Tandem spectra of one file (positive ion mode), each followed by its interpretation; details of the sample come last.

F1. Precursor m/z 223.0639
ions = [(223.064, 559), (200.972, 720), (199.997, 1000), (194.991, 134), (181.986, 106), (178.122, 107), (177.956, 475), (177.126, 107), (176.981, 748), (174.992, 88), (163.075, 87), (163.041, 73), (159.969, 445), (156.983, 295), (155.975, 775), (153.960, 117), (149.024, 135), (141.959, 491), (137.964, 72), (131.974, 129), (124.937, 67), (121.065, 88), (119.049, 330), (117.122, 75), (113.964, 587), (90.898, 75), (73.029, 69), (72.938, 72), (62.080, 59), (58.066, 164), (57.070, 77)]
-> No confident formula. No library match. It comes off at 7.2 min.

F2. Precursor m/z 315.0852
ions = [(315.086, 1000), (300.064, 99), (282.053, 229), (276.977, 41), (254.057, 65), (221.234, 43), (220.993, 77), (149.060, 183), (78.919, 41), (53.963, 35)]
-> Best ion formula, uncertain: C17H15O6+. It comes off at 7.2 min.
Ranked candidates: 3',4',5-Trihydroxy-3,7-dimethoxyflavone, COc1cc(O)c2c(c1)OC(c1ccc(O)c(O)c1)C(OC)C2=O as [M+H-H2O]+ (0.20); COc1ccc2c(c1OC)C(=O)c1cc(O)c(C)c(O)c1C2=O as [M+H]+ (0.03); none of these (0.77)
Peaks: 149.060 = C9H9O2+; 254.057 = C15H10O4+•; 282.053 = C16H10O5+•; 300.064 = C16H12O6+•; 315.086 = precursor

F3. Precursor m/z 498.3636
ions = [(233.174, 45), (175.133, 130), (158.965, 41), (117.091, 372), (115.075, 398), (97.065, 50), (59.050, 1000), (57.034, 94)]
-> Likely formula C24H48O9 ([M+NH4]+, ion C24H52NO9+). Class: Organooxygen compounds. It comes off at 7.2 min.
Peaks: 57.034 = C3H5O+; 59.050 = C3H7O+; 97.065 = C6H9O+; 115.075 = C6H11O2+; 117.091 = C6H13O2+; 175.133 = C9H19O3+; 233.174 = C12H25O4+

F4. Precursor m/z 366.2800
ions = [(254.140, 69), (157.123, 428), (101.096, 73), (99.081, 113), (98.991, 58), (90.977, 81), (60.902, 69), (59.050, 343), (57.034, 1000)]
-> No confident formula. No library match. It comes off at 7.3 min.

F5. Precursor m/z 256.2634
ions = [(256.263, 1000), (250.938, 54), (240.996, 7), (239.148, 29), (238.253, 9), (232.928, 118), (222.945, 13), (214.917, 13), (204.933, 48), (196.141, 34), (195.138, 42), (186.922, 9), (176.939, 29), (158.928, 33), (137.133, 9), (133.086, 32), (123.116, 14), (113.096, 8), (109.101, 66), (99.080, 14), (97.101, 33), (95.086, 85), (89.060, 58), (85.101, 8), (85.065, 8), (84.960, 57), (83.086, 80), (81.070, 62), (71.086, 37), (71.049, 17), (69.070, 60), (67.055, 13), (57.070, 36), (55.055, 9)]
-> Best ion formula, uncertain: C16H34NO+. It comes off at 7.3 min.

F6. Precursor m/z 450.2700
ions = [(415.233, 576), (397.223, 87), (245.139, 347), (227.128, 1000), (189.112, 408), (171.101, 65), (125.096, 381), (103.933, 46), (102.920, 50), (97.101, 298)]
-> Best ion formula, uncertain: C21H40NO9+. It comes off at 7.4 min.
Peaks: 97.101 = C7H13+; 125.096 = C8H13O+; 171.101 = C9H15O3+; 189.112 = C9H17O4+; 227.128 = C12H19O4+; 245.139 = C12H21O5+; 397.223 = C21H33O7+; 415.233 = C21H35O8+

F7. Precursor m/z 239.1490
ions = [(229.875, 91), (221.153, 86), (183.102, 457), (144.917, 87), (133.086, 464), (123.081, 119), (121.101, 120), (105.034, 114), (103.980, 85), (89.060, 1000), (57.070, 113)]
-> Likely pentaethylene glycol, OCCOCCOCCOCCOCCO (C10H22O6, [M+H]+). It comes off at 7.5 min.
Ranked candidates for C10H22O6 [M+H]+: pentaethylene glycol, OCCOCCOCCOCCOCCO (0.71); none of these (0.29)
Peaks: 57.070 = C4H9+; 89.060 = C4H9O2+ (*CCOCCO); 105.034 = C7H5O+; 121.101 = C9H13+; 123.081 = C8H11O+; 133.086 = C6H13O3+ (*CCOCCOCCO)

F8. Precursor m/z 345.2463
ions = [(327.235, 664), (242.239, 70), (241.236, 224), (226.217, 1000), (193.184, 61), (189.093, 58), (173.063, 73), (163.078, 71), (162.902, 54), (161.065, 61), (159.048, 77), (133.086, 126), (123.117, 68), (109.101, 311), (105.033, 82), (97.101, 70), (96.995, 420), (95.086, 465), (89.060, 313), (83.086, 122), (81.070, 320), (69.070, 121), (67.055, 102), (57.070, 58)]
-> Precursor loses H2O to 327.235. No confident formula. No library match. It comes off at 7.5 min.

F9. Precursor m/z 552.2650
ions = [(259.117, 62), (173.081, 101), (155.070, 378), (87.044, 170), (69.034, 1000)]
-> Likely CC(O)CC(=O)OC(C)CC(=O)OC(C)CC(=O)OC(C)CC(=O)OC(C)CC(=O)OC(C)CC(=O)O (C24H38O13, [M+NH4]+). Class: Carboxylic acids and derivatives. It comes off at 7.5 min.
Ranked candidates for C24H38O13 [M+NH4]+: CC(O)CC(=O)OC(C)CC(=O)OC(C)CC(=O)OC(C)CC(=O)OC(C)CC(=O)OC(C)CC(=O)O (0.79); none of these (0.21)
Peaks: 69.034 = C4H5O+; 87.044 = C4H7O2+; 155.070 = C8H11O3+; 173.081 = C8H13O4+; 259.117 = C12H19O6+

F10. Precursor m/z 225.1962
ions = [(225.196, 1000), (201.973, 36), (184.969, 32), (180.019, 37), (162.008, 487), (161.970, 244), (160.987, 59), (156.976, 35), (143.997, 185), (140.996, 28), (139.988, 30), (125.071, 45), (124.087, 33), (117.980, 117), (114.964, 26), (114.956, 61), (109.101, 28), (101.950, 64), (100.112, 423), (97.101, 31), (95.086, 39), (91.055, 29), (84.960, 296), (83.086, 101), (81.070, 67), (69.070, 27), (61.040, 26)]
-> Composition C13H25N2O+; not identified further. It comes off at 7.6 min.

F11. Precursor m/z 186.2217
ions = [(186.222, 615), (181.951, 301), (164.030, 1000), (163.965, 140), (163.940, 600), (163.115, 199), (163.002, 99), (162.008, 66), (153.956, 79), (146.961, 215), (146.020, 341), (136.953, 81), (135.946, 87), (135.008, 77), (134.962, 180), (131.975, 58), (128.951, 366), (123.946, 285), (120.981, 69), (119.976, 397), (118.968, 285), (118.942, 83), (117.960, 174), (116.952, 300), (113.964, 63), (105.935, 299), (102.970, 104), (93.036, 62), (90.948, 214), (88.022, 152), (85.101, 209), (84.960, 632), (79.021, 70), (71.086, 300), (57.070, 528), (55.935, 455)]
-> Composition C12H28N+; not identified further. Some main peaks are unassigned, so the spectrum may be mixed. It comes off at 7.7 min.

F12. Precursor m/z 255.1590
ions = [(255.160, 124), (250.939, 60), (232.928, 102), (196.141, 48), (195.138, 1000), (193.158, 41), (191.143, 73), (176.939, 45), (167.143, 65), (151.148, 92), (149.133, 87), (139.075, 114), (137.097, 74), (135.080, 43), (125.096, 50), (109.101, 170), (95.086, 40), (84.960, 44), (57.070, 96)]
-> Likely formula C14H22O4 ([M+H]+, ion C14H23O4+). It comes off at 7.7 min.
Peaks: 57.070 = C4H9+; 95.086 = C7H11+; 109.101 = C8H13+; 125.096 = C8H13O+; 135.080 = C9H11O+; 137.097 = C9H13O+; 139.075 = C8H11O2+; 149.133 = C11H17+; 151.148 = C11H19+; 167.143 = C11H19O+; 191.143 = C13H19O+; 193.158 = C13H21O+; 195.138 = C12H19O2+; 255.160 = precursor

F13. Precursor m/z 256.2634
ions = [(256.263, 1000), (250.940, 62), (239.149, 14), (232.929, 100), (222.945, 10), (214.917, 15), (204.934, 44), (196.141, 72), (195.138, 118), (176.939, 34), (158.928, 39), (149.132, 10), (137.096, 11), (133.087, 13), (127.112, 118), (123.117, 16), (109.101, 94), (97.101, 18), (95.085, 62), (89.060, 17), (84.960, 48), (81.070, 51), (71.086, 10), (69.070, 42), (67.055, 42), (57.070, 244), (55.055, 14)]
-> Best ion formula, uncertain: C16H34NO+. It comes off at 7.8 min.
Peaks: 55.055 = C4H7+; 57.070 = C4H9+; 67.055 = C5H7+; 69.070 = C5H9+; 71.086 = C5H11+; 81.070 = C6H9+; 95.085 = C7H11+; 97.101 = C7H13+; 109.101 = C8H13+; 123.117 = C9H15+; 127.112 = C8H15O+; 256.263 = precursor

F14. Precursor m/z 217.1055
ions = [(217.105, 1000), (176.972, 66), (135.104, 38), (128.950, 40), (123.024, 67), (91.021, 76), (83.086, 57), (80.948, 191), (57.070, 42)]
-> No confident formula. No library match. It comes off at 7.8 min.

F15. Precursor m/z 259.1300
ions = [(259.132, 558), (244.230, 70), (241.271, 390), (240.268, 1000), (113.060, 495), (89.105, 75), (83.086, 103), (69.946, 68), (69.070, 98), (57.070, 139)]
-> Composition C14H20NaO3+; not identified further. Another ion of the same compound would help confirm this. It comes off at 7.8 min.

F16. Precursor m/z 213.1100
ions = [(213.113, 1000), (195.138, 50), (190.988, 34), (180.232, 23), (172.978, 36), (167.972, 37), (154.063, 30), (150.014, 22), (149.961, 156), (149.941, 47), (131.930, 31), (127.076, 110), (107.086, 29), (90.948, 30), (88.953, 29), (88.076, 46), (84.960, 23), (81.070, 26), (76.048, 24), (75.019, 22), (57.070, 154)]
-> No confident formula. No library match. It comes off at 7.9 min.

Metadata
Mass spectrometer: Q-Exactive plus
Run type: blank
Data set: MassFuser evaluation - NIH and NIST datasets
